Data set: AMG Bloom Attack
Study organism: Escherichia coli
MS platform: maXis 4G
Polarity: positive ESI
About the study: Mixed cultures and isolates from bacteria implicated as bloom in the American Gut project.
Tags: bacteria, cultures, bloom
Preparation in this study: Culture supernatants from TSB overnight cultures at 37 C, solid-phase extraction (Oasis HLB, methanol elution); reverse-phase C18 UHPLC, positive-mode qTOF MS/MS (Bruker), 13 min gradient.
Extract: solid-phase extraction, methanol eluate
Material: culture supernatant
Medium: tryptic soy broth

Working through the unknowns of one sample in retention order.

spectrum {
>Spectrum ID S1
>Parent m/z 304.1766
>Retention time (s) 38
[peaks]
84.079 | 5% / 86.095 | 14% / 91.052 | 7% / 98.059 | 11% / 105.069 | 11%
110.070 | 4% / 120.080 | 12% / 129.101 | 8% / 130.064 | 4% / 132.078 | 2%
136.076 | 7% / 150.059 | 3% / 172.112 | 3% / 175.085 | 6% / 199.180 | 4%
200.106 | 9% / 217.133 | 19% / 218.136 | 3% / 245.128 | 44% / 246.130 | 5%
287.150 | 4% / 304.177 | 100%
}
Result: Ion formula C15H22N5O2+; adduct and structure open. Likely class: Carboxylic acids and derivatives. (p = 1.00).
Peak assignments: 84.079 C5H10N+; 98.059 C5H8NO+; 105.069 C8H9+; 110.070 C5H8N3+; 120.080 C8H10N+; 129.101 C6H13N2O+; 130.064 C9H8N+; 136.076 C8H10NO+; 175.085 C10H11N2O+; 200.106 C13H14NO+; 217.133 C13H17N2O+ loss of C2H5N3O; 287.150 C15H19N4O2+ loss of NH3; 304.177 C15H22N5O2+ precursor

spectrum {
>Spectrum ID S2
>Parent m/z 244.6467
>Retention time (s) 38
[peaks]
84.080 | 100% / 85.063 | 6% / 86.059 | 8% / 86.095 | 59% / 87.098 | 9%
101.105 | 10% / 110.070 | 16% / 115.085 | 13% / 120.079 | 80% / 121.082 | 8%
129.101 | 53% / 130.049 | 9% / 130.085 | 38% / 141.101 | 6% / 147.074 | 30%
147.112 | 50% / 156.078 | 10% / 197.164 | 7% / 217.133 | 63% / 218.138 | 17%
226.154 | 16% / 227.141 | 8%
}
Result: Not annotated.

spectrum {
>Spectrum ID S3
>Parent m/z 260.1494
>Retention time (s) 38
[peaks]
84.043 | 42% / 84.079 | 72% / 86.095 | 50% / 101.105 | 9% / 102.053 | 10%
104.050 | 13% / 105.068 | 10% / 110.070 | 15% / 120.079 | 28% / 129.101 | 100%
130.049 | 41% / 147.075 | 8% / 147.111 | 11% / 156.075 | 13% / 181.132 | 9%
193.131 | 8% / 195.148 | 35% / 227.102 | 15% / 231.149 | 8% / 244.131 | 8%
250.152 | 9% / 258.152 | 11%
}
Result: Best ion formula, uncertain: C13H18N5O+. This spectrum alone may not be enough to confirm it. (p = 0.77).
Candidates for C13H17N5O [M+H]+, with the chance of each: 1,N6-Hydroxy-epoxyoctenal-adenine, CCCCCC(O)c1cnc2c3[nH]cnc3ncn12: 50%; something else: 50%
Peak assignments: 84.079 C5H10N+; 86.095 C5H12N+; 101.105 C5H13N2+; 105.068 C8H9+; 110.070 C5H8N3+; 120.079 C8H10N+; 129.101 C6H13N2O+

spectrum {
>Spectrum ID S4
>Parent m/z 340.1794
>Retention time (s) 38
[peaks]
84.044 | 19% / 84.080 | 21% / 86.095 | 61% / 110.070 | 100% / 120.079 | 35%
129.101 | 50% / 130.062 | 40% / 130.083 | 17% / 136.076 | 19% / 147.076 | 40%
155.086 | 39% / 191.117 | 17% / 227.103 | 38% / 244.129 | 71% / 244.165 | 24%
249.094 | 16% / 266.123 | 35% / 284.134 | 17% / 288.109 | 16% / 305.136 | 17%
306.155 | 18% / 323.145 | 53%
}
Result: Fragments with one fitting formula: 136.076 C8H10NO+, 120.079 C8H10N+, 110.070 C5H8N3+, 86.095 C5H12N+, 84.080 C5H10N+, 84.044 C4H6NO+.

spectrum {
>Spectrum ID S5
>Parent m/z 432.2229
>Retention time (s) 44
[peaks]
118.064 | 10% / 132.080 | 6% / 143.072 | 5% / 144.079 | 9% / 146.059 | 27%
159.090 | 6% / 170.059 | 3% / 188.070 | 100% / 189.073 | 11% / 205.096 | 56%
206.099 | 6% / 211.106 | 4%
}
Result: Tentatively CC(C)CC(NC(=O)C(N)CC(N)=O)C(=O)NC(Cc1c[nH]c2ccccc12)C(=O)O or a related isomer (C21H29N5O5, [M+H]+). (p = 0.52).
Candidates for C21H29N5O5 [M+H]+, with the chance of each: CC(C)CC(NC(=O)C(N)CC(N)=O)C(=O)NC(Cc1c[nH]c2ccccc12)C(=O)O: 23%; CCC(C)C(NC(=O)C(N)CC(N)=O)C(=O)NC(Cc1c[nH]c2ccccc12)C(=O)O: 7%; something else: 70%
Peak assignments: 118.064 C8H8N+; 132.080 C9H10N+; 144.079 C10H10N+; 146.059 C9H8NO+; 159.090 C10H11N2+; 188.070 C11H10NO2+; 205.096 C11H13N2O2+

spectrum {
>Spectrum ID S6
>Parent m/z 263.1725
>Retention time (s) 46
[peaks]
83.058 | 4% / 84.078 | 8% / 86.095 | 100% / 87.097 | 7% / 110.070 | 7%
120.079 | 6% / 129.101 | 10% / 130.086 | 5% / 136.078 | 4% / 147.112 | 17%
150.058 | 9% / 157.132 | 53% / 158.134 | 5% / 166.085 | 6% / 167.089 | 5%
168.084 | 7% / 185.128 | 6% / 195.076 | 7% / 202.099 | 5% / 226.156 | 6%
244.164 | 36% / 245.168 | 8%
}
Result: Fragments with one fitting formula: 120.079 C8H10N+, 86.095 C5H12N+.

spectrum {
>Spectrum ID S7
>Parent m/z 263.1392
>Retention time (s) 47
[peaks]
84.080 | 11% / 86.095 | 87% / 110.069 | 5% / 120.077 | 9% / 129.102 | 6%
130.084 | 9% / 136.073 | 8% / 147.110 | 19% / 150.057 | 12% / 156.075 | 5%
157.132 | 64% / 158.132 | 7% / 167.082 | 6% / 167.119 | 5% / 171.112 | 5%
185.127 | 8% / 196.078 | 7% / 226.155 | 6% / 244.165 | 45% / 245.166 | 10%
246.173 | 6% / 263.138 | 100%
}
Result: Best ion formula, uncertain: C14H19N2O3+. Another ion of the same compound would help confirm this.

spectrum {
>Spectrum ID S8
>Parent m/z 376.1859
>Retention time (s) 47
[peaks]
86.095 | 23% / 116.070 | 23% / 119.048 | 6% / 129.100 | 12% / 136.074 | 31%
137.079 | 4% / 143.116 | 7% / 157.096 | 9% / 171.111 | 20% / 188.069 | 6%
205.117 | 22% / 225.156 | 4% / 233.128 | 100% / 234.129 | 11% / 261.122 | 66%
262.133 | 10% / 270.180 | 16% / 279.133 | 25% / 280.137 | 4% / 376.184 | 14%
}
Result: [M+H]+ of C19H25N3O5; probably Pro-Tyr-Pro, O=C(NC(Cc1ccc(O)cc1)C(=O)N1CCCC1C(=O)O)C1CCCN1 or a near isomer. (p = 0.70).
Candidates for C19H25N3O5 [M+H]+, with the chance of each: Pro-Tyr-Pro, O=C(NC(Cc1ccc(O)cc1)C(=O)N1CCCC1C(=O)O)C1CCCN1: 70%; something else: 30%
Peak assignments: 86.095 C5H12N+; 116.070 C5H10NO2+; 119.048 C8H7O+; 129.100 C6H13N2O+; 136.074 C8H10NO+; 143.116 C7H15N2O+; 157.096 C7H13N2O2+; 171.111 C8H15N2O2+; 188.069 C11H10NO2+; 205.117 C8H17N2O4+; 233.128 C13H17N2O2+; 261.122 C14H17N2O3+; 262.133 C17H16N3+; 279.133 C14H19N2O4+ loss of C5H7NO; 376.184 C19H26N3O5+ precursor

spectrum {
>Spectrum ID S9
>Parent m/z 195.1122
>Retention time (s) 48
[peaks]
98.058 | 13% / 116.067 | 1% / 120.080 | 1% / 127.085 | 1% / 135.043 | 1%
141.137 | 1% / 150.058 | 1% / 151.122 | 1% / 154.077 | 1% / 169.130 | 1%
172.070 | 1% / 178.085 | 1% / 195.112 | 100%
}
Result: Best ion formula, uncertain: C10H15N2O2+. (p = 0.57).
Peak assignments: 98.058 C5H8NO+ loss of C5H7NO; 120.080 C8H10N+ loss of C2H5NO2; 127.085 C6H11N2O+ loss of C4H4O; 135.043 C8H7O2+ loss of C2H8N2; 151.122 C9H15N2+ loss of CO2; 178.085 C10H12NO2+ loss of NH3; 195.112 C10H15N2O2+ precursor

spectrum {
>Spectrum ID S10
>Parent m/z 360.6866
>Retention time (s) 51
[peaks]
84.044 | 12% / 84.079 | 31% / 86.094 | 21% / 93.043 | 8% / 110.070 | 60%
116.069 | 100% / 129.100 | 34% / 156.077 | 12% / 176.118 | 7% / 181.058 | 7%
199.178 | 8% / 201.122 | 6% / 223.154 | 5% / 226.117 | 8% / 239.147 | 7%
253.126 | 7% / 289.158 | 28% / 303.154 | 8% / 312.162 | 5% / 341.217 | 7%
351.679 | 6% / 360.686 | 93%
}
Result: Fragments with one fitting formula: 116.069 C5H10NO2+, 110.070 C5H8N3+, 84.044 C4H6NO+.

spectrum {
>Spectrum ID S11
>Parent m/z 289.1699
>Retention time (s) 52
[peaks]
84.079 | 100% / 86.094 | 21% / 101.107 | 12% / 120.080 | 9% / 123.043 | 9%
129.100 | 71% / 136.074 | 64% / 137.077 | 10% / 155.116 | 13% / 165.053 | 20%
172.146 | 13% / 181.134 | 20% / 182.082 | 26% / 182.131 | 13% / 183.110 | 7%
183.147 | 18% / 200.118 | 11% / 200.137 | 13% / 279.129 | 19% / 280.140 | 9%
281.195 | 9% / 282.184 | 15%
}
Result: Fragments with one fitting formula: 101.107 C5H13N2+, 84.079 C5H10N+.

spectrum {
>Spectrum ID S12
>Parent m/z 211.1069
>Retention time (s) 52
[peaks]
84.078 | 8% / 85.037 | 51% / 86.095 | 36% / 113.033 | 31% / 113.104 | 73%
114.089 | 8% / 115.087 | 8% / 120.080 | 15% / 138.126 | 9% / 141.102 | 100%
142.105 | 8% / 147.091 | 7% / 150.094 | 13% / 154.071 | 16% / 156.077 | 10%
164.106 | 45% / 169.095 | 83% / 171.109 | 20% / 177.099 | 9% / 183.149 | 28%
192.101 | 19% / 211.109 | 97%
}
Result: Ion formula C10H15N2O3+; adduct and structure open. A better scan would help confirm this. (p = 0.94).
Peak assignments: 86.095 C5H12N+; 113.033 C4H5N2O2+ loss of C6H10O; 120.080 C8H10N+ loss of C2H5NO3; 141.102 C7H13N2O+ loss of C3H2O2; 147.091 C9H11N2+ loss of CH2O2 + H2O; 169.095 C8H13N2O2+ loss of C2H2O; 211.109 C10H15N2O3+ precursor

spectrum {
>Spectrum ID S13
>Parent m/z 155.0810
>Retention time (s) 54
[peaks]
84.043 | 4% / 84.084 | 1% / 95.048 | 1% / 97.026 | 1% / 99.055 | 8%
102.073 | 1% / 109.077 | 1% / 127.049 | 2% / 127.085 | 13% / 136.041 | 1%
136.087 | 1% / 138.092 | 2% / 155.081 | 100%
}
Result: Likely formula C7H10N2O2 ([M+H]+, ion C7H11N2O2+). (p = 0.73).
Peak assignments: 84.043 C4H6NO+ loss of C3H5NO; 95.048 C6H7O+ loss of CH4N2O; 99.055 C4H7N2O+ loss of C3H4O; 127.049 C5H7N2O2+ loss of C2H4; 127.085 C6H11N2O+ loss of CO; 155.081 C7H11N2O2+ precursor

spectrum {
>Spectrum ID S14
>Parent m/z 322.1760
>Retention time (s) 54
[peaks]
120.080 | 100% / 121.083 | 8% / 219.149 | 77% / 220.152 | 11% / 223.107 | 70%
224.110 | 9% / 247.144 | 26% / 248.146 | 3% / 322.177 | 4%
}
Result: [M+H]+ of C16H23N3O4; probably Val-Phe-Gly, CC(C)C(N)C(=O)NC(Cc1ccccc1)C(=O)NCC(=O)O or a near isomer. Likely class: Polypeptides. (p = 0.79).
Candidates for C16H23N3O4 [M+H]+, with the chance of each: Val-Phe-Gly, CC(C)C(N)C(=O)NC(Cc1ccccc1)C(=O)NCC(=O)O: 79%; something else: 21%
Peak assignments: 120.080 C8H10N+; 219.149 C13H19N2O+; 223.107 C11H15N2O3+ loss of C5H9NO; 247.144 C14H19N2O2+ loss of C2H5NO2; 322.177 C16H24N3O4+ precursor

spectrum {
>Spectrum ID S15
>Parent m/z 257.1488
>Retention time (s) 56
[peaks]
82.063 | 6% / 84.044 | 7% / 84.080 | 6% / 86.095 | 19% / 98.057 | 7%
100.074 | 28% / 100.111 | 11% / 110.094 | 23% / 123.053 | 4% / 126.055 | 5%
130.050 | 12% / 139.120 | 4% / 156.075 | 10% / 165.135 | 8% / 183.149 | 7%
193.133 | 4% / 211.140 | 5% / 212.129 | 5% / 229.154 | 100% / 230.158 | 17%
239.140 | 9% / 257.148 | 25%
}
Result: Best ion formula, uncertain: C12H21N2O4+. (p = 0.58).
Peak assignments: 84.044 C4H6NO+; 84.080 C5H10N+; 86.095 C5H12N+; 100.074 C5H10NO+; 100.111 C6H14N+; 126.055 C6H8NO2+; 130.050 C5H8NO3+; 183.149 C10H19N2O+ loss of C2H2O3; 193.133 C11H17N2O+ loss of CH2O2 + H2O; 229.154 C11H21N2O3+ loss of CO; 257.148 C12H21N2O4+ precursor
